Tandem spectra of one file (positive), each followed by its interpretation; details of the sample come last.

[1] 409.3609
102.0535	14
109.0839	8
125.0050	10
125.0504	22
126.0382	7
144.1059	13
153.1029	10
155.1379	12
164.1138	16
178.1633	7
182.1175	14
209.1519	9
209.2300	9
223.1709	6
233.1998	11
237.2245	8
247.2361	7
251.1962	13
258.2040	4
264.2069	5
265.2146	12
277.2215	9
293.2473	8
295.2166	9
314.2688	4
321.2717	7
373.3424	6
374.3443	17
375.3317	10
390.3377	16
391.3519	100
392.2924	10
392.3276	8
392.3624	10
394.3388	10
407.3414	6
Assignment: Losses from the precursor: H2O to 391.3519. Small ions: 102.0535 C4H8NO2+. No confident formula. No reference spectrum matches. Observed at 8.3 min.

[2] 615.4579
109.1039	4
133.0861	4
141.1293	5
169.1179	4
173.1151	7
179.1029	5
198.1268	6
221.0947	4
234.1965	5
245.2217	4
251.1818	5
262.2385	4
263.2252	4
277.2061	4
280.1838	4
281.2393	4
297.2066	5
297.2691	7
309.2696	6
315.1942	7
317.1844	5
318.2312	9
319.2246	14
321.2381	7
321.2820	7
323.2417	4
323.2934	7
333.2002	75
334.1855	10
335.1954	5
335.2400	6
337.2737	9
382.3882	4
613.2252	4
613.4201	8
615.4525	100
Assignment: Tentative composition C36H64NaO6+. (p = 0.58). Observed at 9.0 min.
Annotated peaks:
  615.4525: precursor
  333.2002: C18H30NaO4+
  323.2417: C16H35O6+
  321.2820: C21H37O2+
  321.2381: C18H34NaO3+
  251.1818: C19H23+
  179.1029: C9H16NaO2+

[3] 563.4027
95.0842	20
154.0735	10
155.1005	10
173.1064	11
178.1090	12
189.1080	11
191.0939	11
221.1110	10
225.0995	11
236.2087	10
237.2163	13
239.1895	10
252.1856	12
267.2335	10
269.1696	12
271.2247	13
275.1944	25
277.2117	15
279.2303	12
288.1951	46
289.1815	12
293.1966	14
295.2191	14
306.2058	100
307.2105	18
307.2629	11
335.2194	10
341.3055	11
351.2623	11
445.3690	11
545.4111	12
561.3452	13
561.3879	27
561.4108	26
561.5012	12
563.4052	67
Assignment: Candidate ion formulas, none certain: C32H55N2O6+ 0.13. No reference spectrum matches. Observed at 8.3 min.

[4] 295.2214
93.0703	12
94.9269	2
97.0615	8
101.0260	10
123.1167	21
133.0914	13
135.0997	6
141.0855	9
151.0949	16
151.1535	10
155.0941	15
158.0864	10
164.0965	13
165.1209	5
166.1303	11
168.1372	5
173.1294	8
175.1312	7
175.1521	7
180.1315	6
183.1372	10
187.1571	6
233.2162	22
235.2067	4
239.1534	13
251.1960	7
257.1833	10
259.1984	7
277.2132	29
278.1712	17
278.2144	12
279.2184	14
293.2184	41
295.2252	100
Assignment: Losses from the precursor: H2O to 277.2132. Small ions: 93.0703 C7H9+. No confident formula. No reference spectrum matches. Observed at 8.9 min.

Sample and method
Organism or sample type: Homo sapiens
Acquired on: maXis
Clinical group: deceased
Method: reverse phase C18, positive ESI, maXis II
Material: skin swab
Treatment: decomposition of donor body outdoors
Extract: 80% methanol
Data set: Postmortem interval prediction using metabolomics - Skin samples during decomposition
